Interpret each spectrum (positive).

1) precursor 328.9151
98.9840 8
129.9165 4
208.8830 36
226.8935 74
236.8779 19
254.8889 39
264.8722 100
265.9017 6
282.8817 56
Reads as inorganic or metal-containing ion. (p = 0.80). Retention 393 s.

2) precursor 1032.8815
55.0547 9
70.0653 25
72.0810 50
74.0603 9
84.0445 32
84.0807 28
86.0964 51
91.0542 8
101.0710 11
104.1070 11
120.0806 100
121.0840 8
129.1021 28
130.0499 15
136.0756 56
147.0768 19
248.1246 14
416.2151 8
Low-mass fragments fit 147.0768 C5H11N2O3+, 136.0756 C8H10NO+, 130.0499 C5H8NO3+, 129.1021 C6H13N2O+, 120.0806 C8H10N+, 104.1070 C5H14NO+, 101.0710 C4H9N2O+, 91.0542 C7H7+, 86.0964 C5H12N+, 84.0807 C5H10N+, 84.0445 C4H6NO+, 74.0603 C3H8NO+, 72.0810 C4H10N+, 70.0653 C4H8N+, 55.0547 C4H7+. Often a marker: 136.0756 (tyrosine immonium), 120.0806 (phenylalanine immonium), 86.0964 (leucine or isoleucine immonium); isomers are possible. Formula: undetermined. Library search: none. Retention 410 s.

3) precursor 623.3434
62.0298 2
99.0441 3
100.8716 3
145.1010 5 C11H13+
147.1167 11 C11H15+
159.1164 5 C12H15+
161.1323 4
173.1325 13 C13H17+
184.0732 17 C9H12O4+•
232.0777 3
255.2104 100 C19H27+
256.2140 11
273.2199 25
447.3069 4
449.2530 10 C25H37O7+ (loss of C8H14O4)
466.0695 4
578.1057 3
C33H51O11+; most likely C33H50O11 as [M+H]+. No structure assigned. Class: Steroids and steroid derivatives. (p = 0.83). Retention 390 s.

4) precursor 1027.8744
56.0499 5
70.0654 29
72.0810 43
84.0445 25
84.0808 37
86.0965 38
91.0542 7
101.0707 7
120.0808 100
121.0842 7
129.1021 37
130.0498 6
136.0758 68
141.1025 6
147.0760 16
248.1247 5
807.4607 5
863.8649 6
Low-mass fragments fit 147.0760 C5H11N2O3+, 141.1025 C7H13N2O+, 136.0758 C8H10NO+, 130.0498 C5H8NO3+, 129.1021 C6H13N2O+, 120.0808 C8H10N+, 101.0707 C4H9N2O+, 91.0542 C7H7+, 86.0965 C5H12N+, 84.0808 C5H10N+, 84.0445 C4H6NO+, 72.0810 C4H10N+, 70.0654 C4H8N+, 56.0499 C3H6N+. Often a marker: 136.0758 (tyrosine immonium), 120.0808 (phenylalanine immonium), 86.0965 (leucine or isoleucine immonium); isomers are possible. Formula: undetermined. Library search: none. Retention 407 s.

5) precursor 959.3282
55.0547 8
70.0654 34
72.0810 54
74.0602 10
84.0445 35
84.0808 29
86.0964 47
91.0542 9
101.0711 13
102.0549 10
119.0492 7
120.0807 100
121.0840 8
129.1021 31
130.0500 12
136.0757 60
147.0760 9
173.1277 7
Low-mass fragments fit 147.0760 C5H11N2O3+, 136.0757 C8H10NO+, 130.0500 C5H8NO3+, 129.1021 C6H13N2O+, 120.0807 C8H10N+, 102.0549 C4H8NO2+, 101.0711 C4H9N2O+, 91.0542 C7H7+, 86.0964 C5H12N+, 84.0808 C5H10N+, 84.0445 C4H6NO+, 74.0602 C3H8NO+, 72.0810 C4H10N+, 70.0654 C4H8N+, 55.0547 C4H7+. Often a marker: 136.0757 (tyrosine immonium), 120.0807 (phenylalanine immonium), 86.0964 (leucine or isoleucine immonium); isomers are possible. Formula: undetermined. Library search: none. Retention 399 s.

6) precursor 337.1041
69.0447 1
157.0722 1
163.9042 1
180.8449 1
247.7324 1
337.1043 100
Best ion formula, uncertain: C18H18NaO5+. Another ion of the same compound would help confirm this. Retention 409 s.

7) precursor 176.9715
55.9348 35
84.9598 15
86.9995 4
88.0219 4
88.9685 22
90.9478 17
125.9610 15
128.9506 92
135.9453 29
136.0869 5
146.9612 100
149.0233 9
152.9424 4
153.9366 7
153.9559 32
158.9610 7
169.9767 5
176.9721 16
Reads as inorganic or metal-containing ion. (p = 0.80). Retention 389 s.

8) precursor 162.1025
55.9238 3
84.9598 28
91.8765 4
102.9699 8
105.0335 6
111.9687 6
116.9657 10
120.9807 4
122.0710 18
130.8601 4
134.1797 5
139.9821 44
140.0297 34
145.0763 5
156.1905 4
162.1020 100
Reads as inorganic or metal-containing ion. (p = 0.80). Retention 392 s.

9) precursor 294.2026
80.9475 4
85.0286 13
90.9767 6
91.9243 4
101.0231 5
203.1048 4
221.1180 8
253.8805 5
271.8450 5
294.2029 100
Best ion formula, uncertain: C15H29NNaO3+. Another ion of the same compound would help confirm this. Retention 390 s.

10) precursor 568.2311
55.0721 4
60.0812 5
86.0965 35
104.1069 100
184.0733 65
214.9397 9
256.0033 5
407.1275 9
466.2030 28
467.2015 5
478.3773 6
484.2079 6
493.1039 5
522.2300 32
Low-mass fragments fit 104.1069 C5H14NO+, 86.0965 C5H12N+, 60.0812 C3H10N+. Often a marker: 104.1069 (choline); isomers are possible. Formula: undetermined. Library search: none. Retention 401 s.

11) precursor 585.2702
138.0552 2
180.1015 3
225.1021 5 C14H13N2O+
238.1099 17 C15H14N2O+•
239.1165 5
241.1332 7 C15H17N2O+
253.1333 100 C16H17N2O+
254.1393 18
317.1494 2
345.1446 50 C18H21N2O5+
346.1479 4
585.2710 6 C33H37N4O6+ precursor
C33H37N4O6+; most likely C33H36N4O6 as [M+H]+. No structure assigned. Class: Tetrapyrroles and derivatives. (p = 0.92). Retention 394 s.
Possible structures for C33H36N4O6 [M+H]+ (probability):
  C=CC1=C(C)C(=Cc2[nH]c(Cc3[nH]c(C=C4NC(=O)C(C)=C4CCC(=O)O)c(CCC(=O)O)c3C)c(C)c2C=C)NC1=O: 14%
  C=CC1=C(C)C(=O)NC1=Cc1[nH]c(Cc2[nH]c(C=C3NC(=O)C(C)=C3CCC(=O)O)c(CCC(=O)O)c2C)c(C=C)c1C: 7%
  C=C=c1c(C)c(O)[nH]c1=Cc1[nH]c(Cc2[nH]c(C=c3[nH]c(O)c(C)c3=CCC(=O)O)c(CCC(=O)O)c2C)c(C)c1C=C: 4%
  other: 75%

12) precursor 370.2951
60.0812 13 C3H10N+
85.0285 100 C4H5O2+
86.0319 3
95.0854 2
109.1011 2
121.1011 2
144.1021 3
191.1794 3
209.1901 2
311.2210 5 C18H31O4+ (loss of C3H9N)
370.2952 51 C21H40NO4+ precursor
C21H40NO4+; most likely C21H40NO4 as [M]+. No structure assigned. Class: Fatty Acyls. (p = 0.89). Retention 406 s.

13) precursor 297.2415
69.0702 14 C5H9+
81.0699 13 C6H9+
83.0856 20 C6H11+
93.0696 20 C7H9+
95.0854 30 C7H11+
107.0854 39 C8H11+ (loss of C10H22O3)
109.1010 21 C8H13+ (loss of C10H20O3)
111.0804 12 C7H11O+ (loss of C11H22O2)
121.1012 25 C9H13+ (loss of C9H20O3)
135.1167 100 C10H15+ (loss of C8H18O3)
149.1326 15 C11H17+ (loss of C7H16O3)
153.1276 14 C10H17O+ (loss of C8H16O2)
191.1796 28 C14H23+ (loss of C4H10O3)
204.9332 18
209.1897 32 C14H25O+ (loss of C4H8O2)
232.9278 63
250.9385 46
279.2310 15 C18H31O2+ (loss of H2O)
Best ion formula, uncertain: C18H33O3+. (p = 0.65). Retention 393 s.

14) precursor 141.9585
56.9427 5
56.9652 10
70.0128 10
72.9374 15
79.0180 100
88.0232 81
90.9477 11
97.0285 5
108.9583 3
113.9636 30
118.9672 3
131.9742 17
Reads as inorganic or metal-containing ion. (p = 0.80). Retention 407 s.

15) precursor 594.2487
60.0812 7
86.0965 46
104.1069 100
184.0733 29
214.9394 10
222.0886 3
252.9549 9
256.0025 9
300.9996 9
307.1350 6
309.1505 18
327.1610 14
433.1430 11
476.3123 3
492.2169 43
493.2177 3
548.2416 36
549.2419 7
Low-mass fragments fit 104.1069 C5H14NO+, 86.0965 C5H12N+, 60.0812 C3H10N+. Often a marker: 104.1069 (choline); isomers are possible. Formula: undetermined. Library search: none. Retention 412 s.

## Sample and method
Species: Homo sapiens
Mass spectrometer: Q Exactive
Run details: extract: 80% ethanol; dose: dilution factor 1; material: serum (NIST SRM 1950); method: Kinetex 1.7 um C18
Title: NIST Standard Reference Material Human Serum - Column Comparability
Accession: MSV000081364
